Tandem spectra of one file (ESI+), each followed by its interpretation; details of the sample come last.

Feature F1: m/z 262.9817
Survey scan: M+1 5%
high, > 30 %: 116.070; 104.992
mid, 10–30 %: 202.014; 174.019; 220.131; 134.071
No annotation. Eluted at 647 s. Energy setting: 35.

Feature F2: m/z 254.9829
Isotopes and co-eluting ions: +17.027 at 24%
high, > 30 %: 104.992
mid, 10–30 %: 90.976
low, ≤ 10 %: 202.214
Probably not a sample metabolite as such: salt cluster ion, C5H7O6Na4+. A better scan would help confirm this. Confidence 0.95. Eluted at 647 s. Energy setting: 35.

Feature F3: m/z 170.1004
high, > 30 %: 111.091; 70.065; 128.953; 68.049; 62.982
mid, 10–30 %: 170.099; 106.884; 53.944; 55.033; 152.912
Small ions: 70.065 C4H8N+, 68.049 C4H6N+. Eluted at 647 s. Energy setting: 35.

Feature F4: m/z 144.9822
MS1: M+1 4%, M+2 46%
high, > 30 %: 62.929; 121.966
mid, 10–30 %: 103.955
Likely inorganic or metal-containing ion. Confidence 0.80. Eluted at 648 s. Energy setting: 35.

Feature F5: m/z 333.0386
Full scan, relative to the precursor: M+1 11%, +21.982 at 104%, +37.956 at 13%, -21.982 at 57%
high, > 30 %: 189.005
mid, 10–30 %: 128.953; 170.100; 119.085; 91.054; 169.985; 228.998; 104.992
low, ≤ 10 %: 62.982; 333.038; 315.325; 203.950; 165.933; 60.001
Small ions: 119.085 C9H11+, 91.054 C7H7+. Eluted at 648 s. Energy setting: 35.

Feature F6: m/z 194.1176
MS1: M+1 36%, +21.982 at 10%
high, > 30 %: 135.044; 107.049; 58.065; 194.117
Losses from the precursor: C3H9N to 135.044. Small ions: 107.049 C7H7O+, 58.065 C3H8N+. Eluted at 648 s. Energy setting: 35.

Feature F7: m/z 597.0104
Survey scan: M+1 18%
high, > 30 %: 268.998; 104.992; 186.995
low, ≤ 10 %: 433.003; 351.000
Probably not a sample metabolite as such: salt cluster ion, C14H21O14Na8+. Confidence 0.94. Eluted at 648 s. Energy setting: 35.

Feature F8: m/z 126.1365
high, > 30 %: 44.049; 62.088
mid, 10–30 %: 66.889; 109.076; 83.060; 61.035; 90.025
No confident match or formula. Eluted at 648 s. Energy setting: 35.

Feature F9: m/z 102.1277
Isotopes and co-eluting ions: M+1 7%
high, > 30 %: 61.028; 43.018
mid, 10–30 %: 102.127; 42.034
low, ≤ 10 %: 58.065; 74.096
Composition C6H16N+; not identified further. Some main peaks are unassigned, so the spectrum may be mixed. Eluted at 649 s. Energy setting: 35.

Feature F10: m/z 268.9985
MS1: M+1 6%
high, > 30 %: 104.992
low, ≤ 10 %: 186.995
Probably not a sample metabolite as such: salt cluster ion, C6H9O6Na4+. Confidence 0.97. Eluted at 651 s. Energy setting: 35.

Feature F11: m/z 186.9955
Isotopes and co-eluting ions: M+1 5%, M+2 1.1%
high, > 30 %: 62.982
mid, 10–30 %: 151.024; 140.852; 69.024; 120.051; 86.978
Likely inorganic or metal-containing ion. Confidence 0.65. Eluted at 651 s. Energy setting: 35.

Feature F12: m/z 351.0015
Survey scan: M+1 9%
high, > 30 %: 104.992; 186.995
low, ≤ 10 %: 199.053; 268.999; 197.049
Probably not a sample metabolite as such: salt cluster ion, C8H12O8Na5+. Confidence 0.97. Eluted at 651 s. Energy setting: 35.

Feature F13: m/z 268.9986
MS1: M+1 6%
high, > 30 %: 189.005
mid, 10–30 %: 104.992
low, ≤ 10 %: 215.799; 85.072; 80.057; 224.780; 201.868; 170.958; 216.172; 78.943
Probably not a sample metabolite as such: salt cluster ion, C6H9O6Na4+. A better scan would help confirm this. Confidence 0.95. Eluted at 651 s. Energy setting: 35.

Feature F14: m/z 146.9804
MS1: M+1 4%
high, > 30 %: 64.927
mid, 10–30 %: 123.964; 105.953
Likely inorganic or metal-containing ion. Confidence 0.80. Eluted at 653 s. Energy setting: 35.

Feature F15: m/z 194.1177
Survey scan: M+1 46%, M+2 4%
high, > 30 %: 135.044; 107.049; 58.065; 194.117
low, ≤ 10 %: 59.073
Losses from the precursor: C3H9N to 135.044. Small ions: 107.049 C7H7O+, 58.065 C3H8N+. Eluted at 653 s. Energy setting: 35.

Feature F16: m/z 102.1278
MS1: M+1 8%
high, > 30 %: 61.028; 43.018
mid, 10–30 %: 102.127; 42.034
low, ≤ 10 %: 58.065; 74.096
Composition C6H16N+; not identified further. Some main peaks are unassigned, so the spectrum may be mixed. Eluted at 654 s. Energy setting: 35.

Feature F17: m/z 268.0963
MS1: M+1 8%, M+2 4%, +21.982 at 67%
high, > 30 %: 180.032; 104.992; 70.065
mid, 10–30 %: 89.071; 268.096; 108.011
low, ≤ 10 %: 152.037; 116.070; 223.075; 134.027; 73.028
Small ions: 116.070 C5H10NO2+, 89.071 C3H9N2O+, 70.065 C4H8N+. Eluted at 654 s. Energy setting: 35.

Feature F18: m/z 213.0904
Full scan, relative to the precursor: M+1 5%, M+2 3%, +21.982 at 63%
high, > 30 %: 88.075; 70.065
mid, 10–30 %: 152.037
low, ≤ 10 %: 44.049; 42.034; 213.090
[M+H]+ of C6H16N2O4S, probably 2-[2-(2-hydroxyethylamino)ethylamino]ethanesulfonic acid, O=S(=O)(O)CCNCCNCCO. Class: Organic sulfonic acids and derivatives. Confidence 0.75. Eluted at 654 s. Energy setting: 35.
Assigned peaks: 213.090: C6H17N2O4S+ precursor; 152.037: C4H10NO3S+ from *CCNCCS(=O)(=O)O; 88.075: C4H10NO+ from *CCNCCO; 70.065: C4H8N+; 44.049: C2H6N+; 42.034: C2H4N+
Chance of each structure for C6H16N2O4S [M+H]+: 2-[2-(2-hydroxyethylamino)ethylamino]ethanesulfonic acid, O=S(=O)(O)CCNCCNCCO, p=75%; not listed, p=25%

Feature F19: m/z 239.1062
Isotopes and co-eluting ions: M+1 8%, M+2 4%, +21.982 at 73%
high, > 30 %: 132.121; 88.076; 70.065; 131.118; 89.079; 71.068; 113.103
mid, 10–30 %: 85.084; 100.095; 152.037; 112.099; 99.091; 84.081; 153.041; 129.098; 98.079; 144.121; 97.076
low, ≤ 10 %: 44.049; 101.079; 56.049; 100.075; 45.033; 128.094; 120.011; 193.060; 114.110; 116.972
Composition C8H19N2O4S+; not identified further. Some main peaks are unassigned, so the spectrum may be mixed. Eluted at 655 s. Energy setting: 35.

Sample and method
Sample origin: Homo sapiens
Mass spectrometer: Thermo Orbitrap Fusion Lumos Tribrid
Material: CAR-T cells
Health: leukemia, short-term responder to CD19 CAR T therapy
Method: HILIC positive mode
Treatment: rapamycin (mTOR inhibitor)
Sample: outcome: Short term responders
Study: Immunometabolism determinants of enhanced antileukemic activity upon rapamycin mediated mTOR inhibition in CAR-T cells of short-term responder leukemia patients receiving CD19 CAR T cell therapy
